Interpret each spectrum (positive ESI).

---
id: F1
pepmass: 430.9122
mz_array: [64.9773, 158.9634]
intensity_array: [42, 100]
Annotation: Reads as inorganic or metal-containing ion. Eluted at 22.4 min.

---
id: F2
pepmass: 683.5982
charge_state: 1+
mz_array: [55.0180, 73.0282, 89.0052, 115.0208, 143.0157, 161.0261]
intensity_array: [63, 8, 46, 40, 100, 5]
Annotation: Ranked ion formulas (unconfirmed): C42H83O4S+ (94% of fragment height). Small ions: 73.0282 C3H5O2+, 55.0180 C3H3O+. Eluted at 22.3 min.

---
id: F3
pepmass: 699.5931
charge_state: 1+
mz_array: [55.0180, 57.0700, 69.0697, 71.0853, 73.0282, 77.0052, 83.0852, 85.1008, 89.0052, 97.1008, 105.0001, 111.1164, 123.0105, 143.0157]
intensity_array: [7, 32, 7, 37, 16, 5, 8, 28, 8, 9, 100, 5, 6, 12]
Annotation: Ion formula probably C42H83O5S+. A better scan would help confirm this. Eluted at 22.4 min.
Ranked candidates for C42H82O5S [M+H]+: octadecyl 3-(3-octadecoxy-3-oxopropyl)sulfinylpropanoate, CCCCCCCCCCCCCCCCCCOC(=O)CCS(=O)CCC(=O)OCCCCCCCCCCCCCCCCCC 17%; other 83%

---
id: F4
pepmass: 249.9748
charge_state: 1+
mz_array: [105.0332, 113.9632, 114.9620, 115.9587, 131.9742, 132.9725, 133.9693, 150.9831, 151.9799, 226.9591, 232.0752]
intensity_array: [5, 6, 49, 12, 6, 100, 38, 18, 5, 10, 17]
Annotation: Reads as inorganic or metal-containing ion. Eluted at 22.3 min.

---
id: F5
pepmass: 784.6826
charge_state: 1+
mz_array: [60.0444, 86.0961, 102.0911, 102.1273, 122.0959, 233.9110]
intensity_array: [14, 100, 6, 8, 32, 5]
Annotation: Small ions: 122.0959 C8H12N+, 102.1273 C6H16N+, 102.0911 C5H12NO+, 86.0961 C5H12N+, 60.0444 C2H6NO+. Often a marker: 86.0961 (leucine or isoleucine immonium); isomers are possible. Eluted at 22.3 min.

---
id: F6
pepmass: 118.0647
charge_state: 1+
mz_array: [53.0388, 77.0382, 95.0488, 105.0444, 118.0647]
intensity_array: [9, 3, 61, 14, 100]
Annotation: Ion formula probably C8H8N+. Eluted at 22.5 min.

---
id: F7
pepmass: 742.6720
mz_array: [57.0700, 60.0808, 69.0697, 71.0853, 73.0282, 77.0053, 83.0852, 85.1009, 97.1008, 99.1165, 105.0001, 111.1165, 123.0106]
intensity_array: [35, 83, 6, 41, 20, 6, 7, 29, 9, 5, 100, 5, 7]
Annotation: Ranked ion formulas (unconfirmed): C45H92NO4S+ (93% of fragment height). Small ions: 97.1008 C7H13+, 85.1009 C6H13+, 83.0852 C6H11+, 73.0282 C3H5O2+, 71.0853 C5H11+, 69.0697 C5H9+, 60.0808 C3H10N+, 57.0700 C4H9+. Eluted at 22.3 min.

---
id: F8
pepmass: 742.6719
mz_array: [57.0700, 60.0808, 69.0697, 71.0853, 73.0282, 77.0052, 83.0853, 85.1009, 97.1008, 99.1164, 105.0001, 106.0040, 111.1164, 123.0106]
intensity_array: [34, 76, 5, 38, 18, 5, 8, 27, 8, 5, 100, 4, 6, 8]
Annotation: Ranked ion formulas (unconfirmed): C45H92NO4S+ (90% of fragment height). Small ions: 111.1164 C8H15+, 97.1008 C7H13+, 85.1009 C6H13+, 83.0853 C6H11+, 73.0282 C3H5O2+, 71.0853 C5H11+, 60.0808 C3H10N+, 57.0700 C4H9+. Eluted at 22.5 min.

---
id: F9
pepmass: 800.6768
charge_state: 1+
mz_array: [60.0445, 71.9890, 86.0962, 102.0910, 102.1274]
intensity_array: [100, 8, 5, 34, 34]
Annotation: Small ions: 102.1274 C6H16N+, 102.0910 C5H12NO+, 86.0962 C5H12N+, 60.0445 C2H6NO+. Eluted at 22.4 min.

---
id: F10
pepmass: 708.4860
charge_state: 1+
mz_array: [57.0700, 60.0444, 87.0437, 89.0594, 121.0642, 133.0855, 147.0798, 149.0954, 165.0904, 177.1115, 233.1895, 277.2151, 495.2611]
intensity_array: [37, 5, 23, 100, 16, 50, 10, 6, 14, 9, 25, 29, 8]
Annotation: Main product ions: 277.2151 C18H29O2+, 133.0855 C6H13O3+, 89.0594 C4H9O2+, 57.0700 C4H9+. Likely Octoxynol-11, CC(C)(C)CC(C)(C)c1ccc(OCCOCCOCCOCCOCCOCCOCCOCCOCCOCCOCCO)cc1 (C36H66O12, [M+NH4]+). Class: Benzene and substituted derivatives. Eluted at 22.4 min.
Ranked candidates for C36H66O12 [M+NH4]+: Octoxynol-11, CC(C)(C)CC(C)(C)c1ccc(OCCOCCOCCOCCOCCOCCOCCOCCOCCOCCOCCO)cc1 76%; CCCCCCCCc1ccc(OCCOCCOCCOCCOCCOCCOCCOCCOCCOCCOCCO)cc1 3%; other 21%

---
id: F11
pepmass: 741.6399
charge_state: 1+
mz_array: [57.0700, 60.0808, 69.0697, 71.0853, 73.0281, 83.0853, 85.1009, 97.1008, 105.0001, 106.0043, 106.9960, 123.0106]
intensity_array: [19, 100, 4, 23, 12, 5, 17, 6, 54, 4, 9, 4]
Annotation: Small ions: 97.1008 C7H13+, 85.1009 C6H13+, 73.0281 C3H5O2+, 71.0853 C5H11+, 60.0808 C3H10N+, 57.0700 C4H9+. Eluted at 22.4 min.

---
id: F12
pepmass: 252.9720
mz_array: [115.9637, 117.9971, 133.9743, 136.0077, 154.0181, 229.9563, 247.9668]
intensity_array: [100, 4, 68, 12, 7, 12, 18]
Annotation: Reads as inorganic or metal-containing ion. Eluted at 22.4 min.

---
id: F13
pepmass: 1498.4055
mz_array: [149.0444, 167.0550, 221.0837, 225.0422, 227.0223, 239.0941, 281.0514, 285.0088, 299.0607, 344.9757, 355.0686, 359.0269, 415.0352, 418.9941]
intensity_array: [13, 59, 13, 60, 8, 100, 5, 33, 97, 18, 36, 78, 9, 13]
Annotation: Reads as siloxane background ion. Eluted at 22.3 min.

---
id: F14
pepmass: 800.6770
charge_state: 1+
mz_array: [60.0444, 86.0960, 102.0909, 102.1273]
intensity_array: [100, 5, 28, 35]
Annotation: Small ions: 102.1273 C6H16N+, 102.0909 C5H12NO+, 86.0960 C5H12N+, 60.0444 C2H6NO+. Eluted at 22.3 min.

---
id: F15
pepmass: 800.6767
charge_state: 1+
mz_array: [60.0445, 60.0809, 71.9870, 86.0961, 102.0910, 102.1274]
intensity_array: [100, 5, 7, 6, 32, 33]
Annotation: Small ions: 102.1274 C6H16N+, 102.0910 C5H12NO+, 86.0961 C5H12N+, 60.0445 C2H6NO+. Eluted at 22.3 min.

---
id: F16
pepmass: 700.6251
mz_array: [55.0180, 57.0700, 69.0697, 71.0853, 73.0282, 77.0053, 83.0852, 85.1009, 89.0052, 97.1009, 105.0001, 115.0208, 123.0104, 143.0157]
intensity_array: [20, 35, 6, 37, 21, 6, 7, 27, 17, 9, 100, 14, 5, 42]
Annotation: Fragments: 143.0157 C6H7O2S+, 105.0001 C3H5O2S+. Ion formula probably C42H86NO4S+. Eluted at 22.4 min.
Ranked candidates for C42H82O4S [M+NH4]+: octadecyl 3-(3-octadecoxy-3-oxopropyl)sulfanylpropanoate, CCCCCCCCCCCCCCCCCCOC(=O)CCSCCC(=O)OCCCCCCCCCCCCCCCCCC 22%; CC(C)CCCCCCCCCCCCCCCOC(=O)CCSCCC(=O)OCCCCCCCCCCCCCCCC(C)C 7%; CCCCCCCCC(CCCCCCCC)COC(=O)CCSCCC(=O)OCC(CCCCCCCC)CCCCCCCC 5%; CCCCCCCCCCC(CCCCCCCC)COC(=O)CCSCCC(=O)OCC(CCCCCC)CCCCCCCC 3%; other 63%

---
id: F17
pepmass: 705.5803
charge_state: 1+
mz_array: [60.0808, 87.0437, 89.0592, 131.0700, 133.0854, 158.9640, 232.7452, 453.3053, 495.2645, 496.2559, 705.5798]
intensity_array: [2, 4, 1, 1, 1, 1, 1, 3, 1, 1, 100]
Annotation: Small ions: 133.0854 C6H13O3+, 131.0700 C6H11O3+, 89.0592 C4H9O2+, 87.0437 C4H7O2+, 60.0808 C3H10N+. Often a marker: 133.0854 (polyethylene glycol unit), 89.0592 (polyethylene glycol unit); isomers are possible. Eluted at 22.4 min.

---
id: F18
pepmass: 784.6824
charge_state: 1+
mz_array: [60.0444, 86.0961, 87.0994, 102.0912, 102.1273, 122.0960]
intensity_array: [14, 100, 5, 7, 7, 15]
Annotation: Small ions: 122.0960 C8H12N+, 102.1273 C6H16N+, 102.0912 C5H12NO+, 86.0961 C5H12N+, 60.0444 C2H6NO+. Often a marker: 86.0961 (leucine or isoleucine immonium); isomers are possible. Eluted at 22.4 min.

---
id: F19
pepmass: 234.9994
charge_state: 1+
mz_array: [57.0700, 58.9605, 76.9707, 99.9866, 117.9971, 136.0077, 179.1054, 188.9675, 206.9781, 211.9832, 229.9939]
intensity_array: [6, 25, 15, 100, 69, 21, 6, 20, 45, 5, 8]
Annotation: Reads as inorganic or metal-containing ion. Eluted at 22.4 min.

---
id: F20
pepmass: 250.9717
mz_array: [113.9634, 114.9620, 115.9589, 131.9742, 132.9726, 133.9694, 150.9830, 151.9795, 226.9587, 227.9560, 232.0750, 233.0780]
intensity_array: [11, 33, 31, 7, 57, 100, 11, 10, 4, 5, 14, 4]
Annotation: Reads as inorganic or metal-containing ion. Eluted at 22.4 min.

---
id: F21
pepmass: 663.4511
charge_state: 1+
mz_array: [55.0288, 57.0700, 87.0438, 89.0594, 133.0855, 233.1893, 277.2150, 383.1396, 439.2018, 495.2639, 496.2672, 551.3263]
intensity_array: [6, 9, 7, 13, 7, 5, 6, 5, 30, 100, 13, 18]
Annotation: Fragments: 495.2639 C30H40O4P+, 439.2018 C26H32O4P+. Likely Tris(2,4-di-tert-butylphenyl)phosphate, CC(C)(C)c1ccc(OP(=O)(Oc2ccc(C(C)(C)C)cc2C(C)(C)C)Oc2ccc(C(C)(C)C)cc2C(C)(C)C)c(C(C)(C)C)c1 (C42H63O4P, [M+H]+). Class: Organic phosphoric acids and derivatives. Eluted at 22.5 min.
Ranked candidates for C42H63O4P [M+H]+: Tris(2,4-di-tert-butylphenyl)phosphate, CC(C)(C)c1ccc(OP(=O)(Oc2ccc(C(C)(C)C)cc2C(C)(C)C)Oc2ccc(C(C)(C)C)cc2C(C)(C)C)c(C(C)(C)C)c1 80%; other 20%

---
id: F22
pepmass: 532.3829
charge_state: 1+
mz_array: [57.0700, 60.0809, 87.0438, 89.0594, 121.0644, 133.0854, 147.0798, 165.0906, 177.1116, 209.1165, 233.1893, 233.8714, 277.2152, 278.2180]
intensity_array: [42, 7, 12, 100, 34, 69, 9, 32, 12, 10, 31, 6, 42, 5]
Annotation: Fragments: 277.2152 C18H29O2+, 121.0644 C8H9O+, 57.0700 C4H9+. Likely CC(C)(C)CC(C)(C)c1ccc(OCCOCCOCCOCCOCCOCCOCCO)cc1 (C28H50O8, [M+NH4]+). Class: Benzene and substituted derivatives. Eluted at 22.3 min.
Ranked candidates for C28H50O8 [M+NH4]+: CC(C)(C)CC(C)(C)c1ccc(OCCOCCOCCOCCOCCOCCOCCO)cc1 78%; other 22%

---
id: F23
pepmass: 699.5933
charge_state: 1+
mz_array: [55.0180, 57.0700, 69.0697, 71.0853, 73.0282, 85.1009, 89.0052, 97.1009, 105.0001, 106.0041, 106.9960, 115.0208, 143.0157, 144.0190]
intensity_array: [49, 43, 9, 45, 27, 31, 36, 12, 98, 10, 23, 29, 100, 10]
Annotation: Ion formula probably C42H83O5S+. A better scan would help confirm this. Eluted at 22.4 min.
Ranked candidates for C42H82O5S [M+H]+: octadecyl 3-(3-octadecoxy-3-oxopropyl)sulfinylpropanoate, CCCCCCCCCCCCCCCCCCOC(=O)CCS(=O)CCC(=O)OCCCCCCCCCCCCCCCCCC 17%; other 83%

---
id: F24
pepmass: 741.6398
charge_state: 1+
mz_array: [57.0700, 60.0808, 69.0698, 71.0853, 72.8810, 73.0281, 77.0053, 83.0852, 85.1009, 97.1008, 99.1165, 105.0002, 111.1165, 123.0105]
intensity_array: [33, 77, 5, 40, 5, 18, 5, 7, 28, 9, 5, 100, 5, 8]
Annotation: Small ions: 99.1165 C7H15+, 97.1008 C7H13+, 85.1009 C6H13+, 83.0852 C6H11+, 73.0281 C3H5O2+, 71.0853 C5H11+, 60.0808 C3H10N+, 57.0700 C4H9+. Eluted at 22.3 min.

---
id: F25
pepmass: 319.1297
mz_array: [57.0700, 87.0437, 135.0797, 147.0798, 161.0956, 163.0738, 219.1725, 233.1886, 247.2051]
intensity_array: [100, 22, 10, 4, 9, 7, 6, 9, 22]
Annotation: Ranked ion formulas (unconfirmed): C14H24O6P+ (62% of fragment height); C19H20NaO3+ (62% of fragment height); C15H24ClO5+ (62% of fragment height). If right, neutral C14H23O6P, [M+H]+. Assuming C14H24O6P+: fragments: 87.0437 C4H7O2+, 57.0700 C4H9+. Eluted at 22.4 min.

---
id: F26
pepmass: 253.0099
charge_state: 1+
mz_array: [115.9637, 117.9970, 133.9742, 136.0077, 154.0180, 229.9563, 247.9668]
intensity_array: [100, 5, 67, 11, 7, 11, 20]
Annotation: Reads as inorganic or metal-containing ion. Eluted at 22.4 min.

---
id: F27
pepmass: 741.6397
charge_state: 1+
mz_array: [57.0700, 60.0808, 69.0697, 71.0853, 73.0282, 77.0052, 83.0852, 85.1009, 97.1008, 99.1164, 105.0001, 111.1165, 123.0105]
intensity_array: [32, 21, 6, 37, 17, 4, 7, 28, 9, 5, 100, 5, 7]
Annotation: Small ions: 97.1008 C7H13+, 85.1009 C6H13+, 83.0852 C6H11+, 73.0282 C3H5O2+, 71.0853 C5H11+, 69.0697 C5H9+, 60.0808 C3H10N+, 57.0700 C4H9+. Eluted at 22.3 min.

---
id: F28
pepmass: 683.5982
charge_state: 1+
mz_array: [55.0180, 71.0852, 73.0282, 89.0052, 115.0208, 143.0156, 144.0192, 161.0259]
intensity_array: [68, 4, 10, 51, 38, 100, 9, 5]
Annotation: Ranked ion formulas (unconfirmed): C42H83O4S+ (76% of fragment height). Small ions: 73.0282 C3H5O2+, 55.0180 C3H3O+. Eluted at 22.3 min.

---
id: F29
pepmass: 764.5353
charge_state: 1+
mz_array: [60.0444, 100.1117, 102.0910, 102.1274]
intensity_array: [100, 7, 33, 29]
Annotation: Small ions: 102.1274 C6H16N+, 102.0910 C5H12NO+, 100.1117 C6H14N+, 60.0444 C2H6NO+. Eluted at 22.4 min.

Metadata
Sample origin: Staphylococcus aureus
MS platform: Q Exactive Plus
Strain: SA113
Extract: trypsin digest in MeOH/H2O 1:1
Material: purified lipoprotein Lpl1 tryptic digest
Dataset: Staphylococcus aureus lipopeptides
Repository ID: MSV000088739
